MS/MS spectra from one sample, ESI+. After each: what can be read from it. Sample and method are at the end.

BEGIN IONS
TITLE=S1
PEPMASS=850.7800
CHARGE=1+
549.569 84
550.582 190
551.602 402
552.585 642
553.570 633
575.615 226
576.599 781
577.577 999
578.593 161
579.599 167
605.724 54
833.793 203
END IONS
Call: Tentative composition C53H102NO6+. The selected precursor is its M+2 isotope peak. Retention time: 27.8 min.

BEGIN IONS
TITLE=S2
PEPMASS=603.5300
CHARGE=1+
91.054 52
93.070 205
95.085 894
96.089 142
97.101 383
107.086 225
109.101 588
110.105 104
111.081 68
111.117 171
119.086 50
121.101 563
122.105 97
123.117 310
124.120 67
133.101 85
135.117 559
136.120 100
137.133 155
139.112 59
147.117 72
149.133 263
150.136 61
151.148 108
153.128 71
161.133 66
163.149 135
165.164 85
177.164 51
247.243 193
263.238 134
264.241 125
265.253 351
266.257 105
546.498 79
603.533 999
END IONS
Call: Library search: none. Tentative formulas, best first: C34H71N2O6+, score 0.65. Under C34H71N2O6+: main product ions: 265.253 C18H33O+, 263.238 C18H31O+, 247.243 C18H31+, 177.164 C13H21+, 165.164 C12H21+, 163.149 C12H19+, 161.133 C12H17+, 153.128 C10H17O+, 151.148 C11H19+, 149.133 C11H17+, 147.117 C11H15+, 139.112 C9H15O+, 137.133 C10H17+, 135.117 C10H15+, 133.101 C10H13+, 123.117 C9H15+, 121.101 C9H13+, 119.086 C9H11+, 111.117 C8H15+, 111.081 C7H11O+, 109.101 C8H13+, 107.086 C8H11+, 97.101 C7H13+, 95.085 C7H11+, 93.070 C7H9+, 91.054 C7H7+. Retention time: 27.8 min.

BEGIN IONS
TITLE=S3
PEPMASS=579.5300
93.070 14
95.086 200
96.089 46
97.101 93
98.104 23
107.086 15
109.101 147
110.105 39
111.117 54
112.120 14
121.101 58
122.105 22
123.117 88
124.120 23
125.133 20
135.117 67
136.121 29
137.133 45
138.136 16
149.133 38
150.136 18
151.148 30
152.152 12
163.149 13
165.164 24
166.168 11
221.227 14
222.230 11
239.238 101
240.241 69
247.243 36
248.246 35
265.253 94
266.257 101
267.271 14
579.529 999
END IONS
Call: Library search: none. No confident formula. Small ions: 165.164 C12H21+, 163.149 C12H19+, 151.148 C11H19+, 149.133 C11H17+, 137.133 C10H17+, 135.117 C10H15+, 125.133 C9H17+, 123.117 C9H15+, 121.101 C9H13+, 111.117 C8H15+, 109.101 C8H13+, 107.086 C8H11+, 97.101 C7H13+, 95.086 C7H11+, 93.070 C7H9+. Retention time: 28.2 min.

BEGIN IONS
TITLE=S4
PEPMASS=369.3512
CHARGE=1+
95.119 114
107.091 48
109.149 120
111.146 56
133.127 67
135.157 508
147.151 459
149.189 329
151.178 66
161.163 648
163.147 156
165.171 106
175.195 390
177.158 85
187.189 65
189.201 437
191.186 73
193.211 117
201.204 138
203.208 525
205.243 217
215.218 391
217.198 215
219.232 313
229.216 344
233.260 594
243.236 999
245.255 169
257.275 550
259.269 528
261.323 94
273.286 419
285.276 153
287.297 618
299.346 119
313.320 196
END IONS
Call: Tentative composition C27H45+. A better scan would help confirm this. Much of the strong signal is not assigned to this ion. Retention time: 27.9 min.

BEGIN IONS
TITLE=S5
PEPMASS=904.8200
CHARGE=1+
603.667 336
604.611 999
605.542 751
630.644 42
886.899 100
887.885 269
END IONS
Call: Tentative composition C57H108NO6+. The selected precursor is its M+2 isotope peak. Retention time: 28.2 min.

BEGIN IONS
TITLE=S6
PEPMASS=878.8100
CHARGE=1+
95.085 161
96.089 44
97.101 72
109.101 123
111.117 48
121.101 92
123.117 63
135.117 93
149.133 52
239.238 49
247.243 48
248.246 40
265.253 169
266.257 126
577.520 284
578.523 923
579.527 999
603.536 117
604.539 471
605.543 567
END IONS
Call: Composition C55H106NO6+; not identified further. The selected precursor is its M+2 isotope peak. Retention time: 28.1 min.

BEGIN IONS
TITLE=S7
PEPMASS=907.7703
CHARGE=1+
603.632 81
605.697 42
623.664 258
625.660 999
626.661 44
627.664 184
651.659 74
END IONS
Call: Composition C57H104NaO6+; not identified further. A better scan would help confirm this. Retention time: 28.2 min.

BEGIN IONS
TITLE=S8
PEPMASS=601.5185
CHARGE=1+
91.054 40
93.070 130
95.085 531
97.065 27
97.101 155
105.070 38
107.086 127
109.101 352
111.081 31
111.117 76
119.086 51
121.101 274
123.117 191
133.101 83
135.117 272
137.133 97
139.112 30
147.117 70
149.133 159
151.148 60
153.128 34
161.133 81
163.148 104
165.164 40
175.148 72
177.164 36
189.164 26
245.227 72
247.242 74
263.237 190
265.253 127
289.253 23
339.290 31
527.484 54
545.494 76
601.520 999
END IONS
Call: Tentative composition C39H69O4+. (p = 0.85). Retention time: 27.9 min.
Peaks:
m/z 601.520 precursor
m/z 545.494 C36H65O3+ (C3H4O lost)
m/z 527.484 C36H63O2+ (C3H6O2 lost)
m/z 339.290 C21H39O3+
m/z 289.253 C20H33O+
m/z 265.253 C18H33O+
m/z 263.237 C18H31O+
m/z 247.242 C18H31+
m/z 245.227 C18H29+
m/z 189.164 C14H21+
m/z 177.164 C13H21+
m/z 175.148 C13H19+
m/z 165.164 C12H21+
m/z 163.148 C12H19+
m/z 161.133 C12H17+
m/z 153.128 C10H17O+
m/z 151.148 C11H19+
m/z 149.133 C11H17+
m/z 147.117 C11H15+
m/z 139.112 C9H15O+
m/z 137.133 C10H17+
m/z 135.117 C10H15+
m/z 133.101 C10H13+
m/z 123.117 C9H15+
m/z 121.101 C9H13+
m/z 119.086 C9H11+
m/z 111.117 C8H15+
m/z 111.081 C7H11O+
m/z 109.101 C8H13+
m/z 107.086 C8H11+
m/z 105.070 C8H9+
m/z 97.101 C7H13+
m/z 97.065 C6H9O+
m/z 95.085 C7H11+
m/z 93.070 C7H9+
m/z 91.054 C7H7+

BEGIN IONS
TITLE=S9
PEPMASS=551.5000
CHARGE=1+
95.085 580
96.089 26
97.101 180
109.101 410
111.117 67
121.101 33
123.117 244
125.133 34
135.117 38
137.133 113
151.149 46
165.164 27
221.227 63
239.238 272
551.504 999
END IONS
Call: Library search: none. No confident formula. Small ions: 151.149 C11H19+, 137.133 C10H17+, 135.117 C10H15+, 125.133 C9H17+, 123.117 C9H15+, 121.101 C9H13+, 111.117 C8H15+, 109.101 C8H13+, 97.101 C7H13+, 95.085 C7H11+. Retention time: 27.8 min.

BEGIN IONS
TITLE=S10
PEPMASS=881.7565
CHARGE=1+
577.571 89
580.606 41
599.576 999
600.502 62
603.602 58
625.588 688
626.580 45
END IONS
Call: C55H102NaO6+; most likely C55H102O6 as [M+Na]+. No structure assigned. Class: Glycerolipids. A better scan would help confirm this. (p = 0.90). Retention time: 28.1 min.
Peaks:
m/z 625.588 C41H78NaO2+

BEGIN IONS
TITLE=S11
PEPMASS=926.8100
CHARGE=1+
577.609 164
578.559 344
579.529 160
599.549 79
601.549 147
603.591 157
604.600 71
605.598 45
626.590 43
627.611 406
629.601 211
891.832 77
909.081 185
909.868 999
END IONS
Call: Composition C59H106NO6+; not identified further. The selected precursor is its M+2 isotope peak. Retention time: 27.8 min.

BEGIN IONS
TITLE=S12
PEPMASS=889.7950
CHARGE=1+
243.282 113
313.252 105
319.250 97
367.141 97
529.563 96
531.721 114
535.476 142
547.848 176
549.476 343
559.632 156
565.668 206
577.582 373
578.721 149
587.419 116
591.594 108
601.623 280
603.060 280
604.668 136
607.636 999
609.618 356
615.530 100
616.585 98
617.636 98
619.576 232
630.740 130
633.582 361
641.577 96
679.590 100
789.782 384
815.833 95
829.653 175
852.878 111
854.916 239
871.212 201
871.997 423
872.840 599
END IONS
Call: Tentative composition C55H105N2O6+. This ion alone may not settle the call. Retention time: 27.8 min.

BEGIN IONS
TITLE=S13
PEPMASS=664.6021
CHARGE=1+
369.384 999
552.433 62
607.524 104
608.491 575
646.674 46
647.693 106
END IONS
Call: Tentative composition C45H78NO2+. A better scan would help confirm this. Much of the strong signal is not assigned to this ion. Retention time: 28.0 min.

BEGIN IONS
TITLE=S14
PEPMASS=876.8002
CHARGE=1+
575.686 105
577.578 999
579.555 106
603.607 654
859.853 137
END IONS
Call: Composition C55H106NO6+; not identified further. Class: Glycerolipids. A better scan would help confirm this. (p = 0.92). Retention time: 28.3 min.
Peaks:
m/z 603.607 C41H79O2+

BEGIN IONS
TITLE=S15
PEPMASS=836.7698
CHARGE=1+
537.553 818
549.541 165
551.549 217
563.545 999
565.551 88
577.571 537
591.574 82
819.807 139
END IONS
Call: Tentative composition C52H102NO6+. A better scan would help confirm this. Retention time: 27.9 min.

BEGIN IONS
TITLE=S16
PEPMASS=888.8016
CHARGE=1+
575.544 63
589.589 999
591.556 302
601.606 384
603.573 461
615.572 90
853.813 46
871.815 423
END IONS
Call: Composition C56H106NO6+; not identified further. A better scan would help confirm this. Retention time: 27.9 min.

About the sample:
Organism or sample type: Homo sapiens
MS platform: LTQ Velos ETD
Study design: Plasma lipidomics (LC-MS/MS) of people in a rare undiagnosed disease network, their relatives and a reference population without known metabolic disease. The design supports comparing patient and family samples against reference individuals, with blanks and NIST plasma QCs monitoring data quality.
Method: LC-MS/MS lipidomics positive mode
Material: blood plasma
Clinical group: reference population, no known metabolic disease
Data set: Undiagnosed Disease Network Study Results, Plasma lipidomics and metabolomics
